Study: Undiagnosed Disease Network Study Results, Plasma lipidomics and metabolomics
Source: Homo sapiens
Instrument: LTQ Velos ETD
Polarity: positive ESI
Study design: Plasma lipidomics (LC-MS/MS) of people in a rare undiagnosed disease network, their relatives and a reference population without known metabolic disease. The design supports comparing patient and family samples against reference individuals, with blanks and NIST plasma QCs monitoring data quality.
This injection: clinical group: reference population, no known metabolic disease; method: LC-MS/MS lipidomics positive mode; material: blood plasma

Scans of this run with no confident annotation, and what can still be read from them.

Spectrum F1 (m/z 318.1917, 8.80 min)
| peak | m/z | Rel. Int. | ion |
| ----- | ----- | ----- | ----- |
| 1 | 95.0854 | 608 | C7H11+ |
| 2 | 97.0648 | 4041 | C6H9O+ |
| 3 | 99.0441 | 10000 | C5H7O2+ |
| 4 | 101.0597 | 1470 | C5H9O2+ |
| 5 | 109.0648 | 589 | C7H9O+ |
| 6 | 111.0442 | 420 | C6H7O2+ |
| 7 | 113.0599 | 748 | C6H9O2+ |
| 8 | 115.0755 | 3337 | C6H11O2+ |
| 9 | 123.0807 | 765 | C8H11O+ |
| 10 | 125.0601 | 403 | C7H9O2+ |
| 11 | 137.0966 | 497 | C9H13O+ |
| 12 | 141.0914 | 591 | C8H13O2+ |
| 13 | 145.0498 | 513 | C6H9O4+ |
| 14 | 157.0862 | 3325 | C8H13O3+ |
| 15 | 165.0911 | 432 | C10H13O2+ |
| 16 | 169.0861 | 552 | C9H13O3+ |
| 17 | 203.0922 | 418 | C9H15O5+ |
| 18 | 229.1449 | 433 | C12H21O4+ loss of C3H7NO2 |
Result: C15H28NO6+; most likely C15H24O6 as [M+NH4]+. No structure assigned.
Possible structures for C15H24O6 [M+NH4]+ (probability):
  CC=COC1C(C2COC(C)(C)O2)OC2OC(C)(C)OC21: 11%
  something else: 89%

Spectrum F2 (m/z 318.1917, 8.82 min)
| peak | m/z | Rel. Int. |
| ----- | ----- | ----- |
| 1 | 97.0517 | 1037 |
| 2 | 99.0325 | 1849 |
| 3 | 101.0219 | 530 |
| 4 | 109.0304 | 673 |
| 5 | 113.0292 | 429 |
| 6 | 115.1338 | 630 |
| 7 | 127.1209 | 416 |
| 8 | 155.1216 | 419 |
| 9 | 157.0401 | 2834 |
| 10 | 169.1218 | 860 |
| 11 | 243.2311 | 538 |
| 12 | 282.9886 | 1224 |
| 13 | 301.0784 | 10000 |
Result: Ion formula C15H28NO6+; adduct and structure open. A better scan would help confirm this. Much of the strong signal is not assigned to this ion.

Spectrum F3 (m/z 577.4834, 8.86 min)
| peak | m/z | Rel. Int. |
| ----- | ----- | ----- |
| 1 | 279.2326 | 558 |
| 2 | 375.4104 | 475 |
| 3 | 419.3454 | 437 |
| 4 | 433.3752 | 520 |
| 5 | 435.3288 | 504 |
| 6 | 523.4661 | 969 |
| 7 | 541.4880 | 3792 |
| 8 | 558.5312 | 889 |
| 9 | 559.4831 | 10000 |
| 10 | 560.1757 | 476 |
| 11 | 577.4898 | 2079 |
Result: Ion formula C36H65O5+; adduct and structure open. A better scan would help confirm this. Much of the strong signal is not assigned to this ion.

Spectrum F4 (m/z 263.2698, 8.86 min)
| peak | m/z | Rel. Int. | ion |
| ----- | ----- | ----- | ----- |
| 1 | 95.0854 | 424 | C7H11+ |
| 2 | 104.9924 | 1179 |  |
| 3 | 109.1013 | 530 | C8H13+ |
| 4 | 132.1386 | 10000 | C7H18NO+ |
| 5 | 245.1543 | 693 |  |
| 6 | 245.2271 | 1094 |  |
Result: Ion formula probably C14H35N2O2+.

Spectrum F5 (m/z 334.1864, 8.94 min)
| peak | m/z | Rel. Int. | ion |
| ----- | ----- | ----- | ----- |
| 1 | 95.0854 | 3032 | C7H11+ |
| 2 | 97.0648 | 10000 | C6H9O+ |
| 3 | 98.1296 | 1616 |  |
| 4 | 99.0440 | 8448 | C5H7O2+ |
| 5 | 101.0596 | 7916 | C5H9O2+ |
| 6 | 109.0651 | 2063 | C7H9O+ |
| 7 | 111.0800 | 2534 | C7H11O+ |
| 8 | 113.0601 | 5513 | C6H9O2+ |
| 9 | 115.0752 | 4310 | C6H11O2+ |
| 10 | 120.0783 | 1741 |  |
| 11 | 123.0799 | 4055 | C8H11O+ |
| 12 | 131.0709 | 3105 | C6H11O3+ |
| 13 | 139.0756 | 2354 | C8H11O2+ |
| 14 | 157.0873 | 4179 |  |
| 15 | 169.0866 | 5071 | C9H13O3+ |
| 16 | 201.1122 | 1640 | C10H17O4+ |
| 17 | 201.2351 | 1524 |  |
| 18 | 215.1279 | 7751 | C11H19O4+ |
| 19 | 266.8888 | 1821 |  |
| 20 | 272.1392 | 1642 |  |
| 21 | 300.6726 | 1619 |  |
Result: Ion formula probably C15H28NO7+. The call may need more than this one scan.

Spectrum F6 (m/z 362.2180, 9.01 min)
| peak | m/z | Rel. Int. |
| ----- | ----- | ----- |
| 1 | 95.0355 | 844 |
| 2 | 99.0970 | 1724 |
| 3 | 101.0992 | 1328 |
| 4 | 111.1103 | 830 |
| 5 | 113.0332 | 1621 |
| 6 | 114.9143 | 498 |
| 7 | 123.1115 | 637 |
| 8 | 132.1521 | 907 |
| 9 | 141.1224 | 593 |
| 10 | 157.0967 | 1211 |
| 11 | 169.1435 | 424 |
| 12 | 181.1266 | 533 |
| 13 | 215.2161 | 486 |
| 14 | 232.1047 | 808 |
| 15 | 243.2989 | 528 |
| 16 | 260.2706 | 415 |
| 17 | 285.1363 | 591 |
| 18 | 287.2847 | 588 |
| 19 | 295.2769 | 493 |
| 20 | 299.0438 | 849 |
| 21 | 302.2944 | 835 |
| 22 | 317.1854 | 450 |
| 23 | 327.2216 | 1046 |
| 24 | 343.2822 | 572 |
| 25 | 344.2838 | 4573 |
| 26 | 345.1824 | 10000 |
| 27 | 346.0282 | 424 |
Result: Ion formula C17H32NO7+; adduct and structure open. A better scan would help confirm this. Much of the strong signal is not assigned to this ion.

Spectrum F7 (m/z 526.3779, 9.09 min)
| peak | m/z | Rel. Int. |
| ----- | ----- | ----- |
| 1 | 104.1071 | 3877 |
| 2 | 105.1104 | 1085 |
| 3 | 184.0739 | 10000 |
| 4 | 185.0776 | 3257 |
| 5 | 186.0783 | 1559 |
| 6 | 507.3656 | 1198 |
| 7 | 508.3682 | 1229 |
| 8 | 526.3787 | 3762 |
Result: Ion formula probably C26H55NO7P+. Likely class: Glycerophospholipids. What was isolated is the M+2 isotope of that ion.

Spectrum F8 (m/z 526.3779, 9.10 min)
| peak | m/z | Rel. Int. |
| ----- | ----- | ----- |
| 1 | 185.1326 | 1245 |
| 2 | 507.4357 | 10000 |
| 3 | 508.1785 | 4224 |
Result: Ion formula C26H55NO7P+; adduct and structure open. What was isolated is the M+2 isotope of that ion.

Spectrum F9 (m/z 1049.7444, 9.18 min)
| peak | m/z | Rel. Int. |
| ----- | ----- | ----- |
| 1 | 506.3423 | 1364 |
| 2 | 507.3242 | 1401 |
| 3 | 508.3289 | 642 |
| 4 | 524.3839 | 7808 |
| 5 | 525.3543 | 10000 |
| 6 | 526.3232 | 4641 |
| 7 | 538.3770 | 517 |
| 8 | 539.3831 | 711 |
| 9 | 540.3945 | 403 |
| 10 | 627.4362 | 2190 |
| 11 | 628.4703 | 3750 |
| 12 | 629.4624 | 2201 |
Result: Ion formula probably C52H109N2O14P2+. What was isolated is the M+2 isotope of that ion.

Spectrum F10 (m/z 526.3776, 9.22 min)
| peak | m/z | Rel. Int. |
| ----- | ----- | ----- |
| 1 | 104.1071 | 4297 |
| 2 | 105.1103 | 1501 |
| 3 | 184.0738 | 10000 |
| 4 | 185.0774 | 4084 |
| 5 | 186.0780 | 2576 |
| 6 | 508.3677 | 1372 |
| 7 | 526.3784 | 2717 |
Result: Ion formula C26H55NO7P+; adduct and structure open. Likely class: Glycerophospholipids. What was isolated is the M+2 isotope of that ion.

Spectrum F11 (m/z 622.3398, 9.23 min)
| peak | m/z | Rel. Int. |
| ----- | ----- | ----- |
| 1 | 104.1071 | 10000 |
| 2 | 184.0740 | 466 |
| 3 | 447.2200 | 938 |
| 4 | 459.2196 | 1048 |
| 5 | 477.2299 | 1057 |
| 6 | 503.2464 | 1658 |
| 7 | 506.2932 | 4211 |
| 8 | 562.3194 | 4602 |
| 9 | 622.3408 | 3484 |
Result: Losses from the precursor: C2H4O2 to 562.3194. Low-mass fragments fit 104.1071 C5H14NO+. Often a marker: 104.1071 (choline); isomers are possible. No formula scored well. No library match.

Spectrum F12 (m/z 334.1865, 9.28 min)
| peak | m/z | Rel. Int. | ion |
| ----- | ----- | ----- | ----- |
| 1 | 91.0542 | 1208 | C7H7+ |
| 2 | 96.0182 | 920 |  |
| 3 | 97.0647 | 5640 | C6H9O+ |
| 4 | 99.0441 | 3910 | C5H7O2+ |
| 5 | 101.0595 | 3315 | C5H9O2+ |
| 6 | 109.0645 | 2013 | C7H9O+ |
| 7 | 111.0798 | 1538 | C7H11O+ |
| 8 | 113.0598 | 3108 | C6H9O2+ |
| 9 | 115.0751 | 4193 | C6H11O2+ |
| 10 | 123.0804 | 1157 | C8H11O+ |
| 11 | 125.0977 | 833 |  |
| 12 | 131.0704 | 2033 | C6H11O3+ |
| 13 | 169.0859 | 3263 | C9H13O3+ |
| 14 | 215.1285 | 10000 | C11H19O4+ |
| 15 | 241.2739 | 1756 |  |
| 16 | 263.2443 | 1023 |  |
| 17 | 268.7785 | 1023 |  |
| 18 | 285.6831 | 1098 |  |
| 19 | 311.9636 | 1098 |  |
Result: Ion formula probably C15H28NO7+. The call may need more than this one scan.

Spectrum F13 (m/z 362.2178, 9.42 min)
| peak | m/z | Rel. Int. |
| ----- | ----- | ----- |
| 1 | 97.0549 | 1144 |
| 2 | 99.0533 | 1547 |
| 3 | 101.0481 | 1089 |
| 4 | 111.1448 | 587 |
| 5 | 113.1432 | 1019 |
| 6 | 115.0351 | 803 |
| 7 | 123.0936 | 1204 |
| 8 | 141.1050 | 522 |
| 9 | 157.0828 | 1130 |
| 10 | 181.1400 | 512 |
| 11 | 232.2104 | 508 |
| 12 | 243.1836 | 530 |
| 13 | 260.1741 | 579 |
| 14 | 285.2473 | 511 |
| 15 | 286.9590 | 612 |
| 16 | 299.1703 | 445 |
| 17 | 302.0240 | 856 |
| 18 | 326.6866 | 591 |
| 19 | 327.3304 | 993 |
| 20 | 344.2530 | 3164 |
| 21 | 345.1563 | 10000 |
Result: Ion formula C17H32NO7+; adduct and structure open. A better scan would help confirm this. Much of the strong signal is not assigned to this ion.

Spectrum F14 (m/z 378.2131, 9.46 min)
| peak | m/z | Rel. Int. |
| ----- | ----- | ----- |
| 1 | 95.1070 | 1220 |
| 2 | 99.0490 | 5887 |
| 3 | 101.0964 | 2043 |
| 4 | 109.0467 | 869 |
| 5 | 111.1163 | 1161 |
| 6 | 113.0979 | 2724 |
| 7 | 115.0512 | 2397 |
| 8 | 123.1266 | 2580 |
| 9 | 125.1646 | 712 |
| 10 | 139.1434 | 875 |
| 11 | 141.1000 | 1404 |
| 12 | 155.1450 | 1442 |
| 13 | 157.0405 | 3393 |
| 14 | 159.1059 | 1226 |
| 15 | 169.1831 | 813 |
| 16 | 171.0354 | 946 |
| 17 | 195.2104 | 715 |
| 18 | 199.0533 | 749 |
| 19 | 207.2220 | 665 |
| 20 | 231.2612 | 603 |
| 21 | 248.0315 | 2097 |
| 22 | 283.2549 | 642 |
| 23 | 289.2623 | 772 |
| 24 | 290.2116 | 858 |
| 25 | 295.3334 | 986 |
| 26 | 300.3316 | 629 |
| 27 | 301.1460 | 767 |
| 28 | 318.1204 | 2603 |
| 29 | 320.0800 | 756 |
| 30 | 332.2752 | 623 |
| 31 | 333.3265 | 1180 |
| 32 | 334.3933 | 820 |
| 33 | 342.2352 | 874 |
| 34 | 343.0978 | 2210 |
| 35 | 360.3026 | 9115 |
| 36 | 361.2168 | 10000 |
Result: Low-mass fragments fit 111.1163 C8H15+, 101.0964 C6H13O+. No formula scored well. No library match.

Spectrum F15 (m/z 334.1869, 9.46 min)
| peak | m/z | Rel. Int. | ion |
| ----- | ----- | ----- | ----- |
| 1 | 91.0541 | 1749 | C7H7+ |
| 2 | 95.0855 | 1732 | C7H11+ |
| 3 | 97.0649 | 4974 | C6H9O+ |
| 4 | 99.0440 | 5279 | C5H7O2+ |
| 5 | 101.0600 | 3802 | C5H9O2+ |
| 6 | 109.0652 | 2729 | C7H9O+ |
| 7 | 111.0425 | 1148 |  |
| 8 | 111.0807 | 1595 | C7H11O+ |
| 9 | 113.0599 | 4303 | C6H9O2+ |
| 10 | 115.0756 | 3642 | C6H11O2+ |
| 11 | 125.0598 | 1301 | C7H9O2+ |
| 12 | 127.8251 | 1214 |  |
| 13 | 131.0705 | 2683 | C6H11O3+ |
| 14 | 145.0581 | 1002 |  |
| 15 | 157.0878 | 1947 |  |
| 16 | 162.1387 | 1246 |  |
| 17 | 169.0869 | 2377 | C9H13O3+ |
| 18 | 204.7751 | 999 |  |
| 19 | 215.1284 | 10000 | C11H19O4+ |
| 20 | 297.0380 | 982 |  |
| 21 | 314.6898 | 999 |  |
| 22 | 316.2242 | 1382 |  |
| 23 | 318.1690 | 1094 |  |
Result: Ion formula probably C15H28NO7+. The call may need more than this one scan.

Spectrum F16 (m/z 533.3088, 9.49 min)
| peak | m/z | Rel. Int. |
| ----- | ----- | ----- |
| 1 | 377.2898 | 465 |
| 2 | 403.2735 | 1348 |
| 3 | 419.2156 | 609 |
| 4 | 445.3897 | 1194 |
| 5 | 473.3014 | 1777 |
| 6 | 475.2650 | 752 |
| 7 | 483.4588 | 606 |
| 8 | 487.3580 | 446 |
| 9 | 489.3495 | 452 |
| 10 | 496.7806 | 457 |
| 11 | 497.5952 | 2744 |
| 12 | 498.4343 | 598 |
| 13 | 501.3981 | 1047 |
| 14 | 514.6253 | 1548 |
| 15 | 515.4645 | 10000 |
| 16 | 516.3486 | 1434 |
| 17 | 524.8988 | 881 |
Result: Ion formula probably C28H46NaO8+. A better scan would help confirm this. Much of the strong signal is not assigned to this ion.
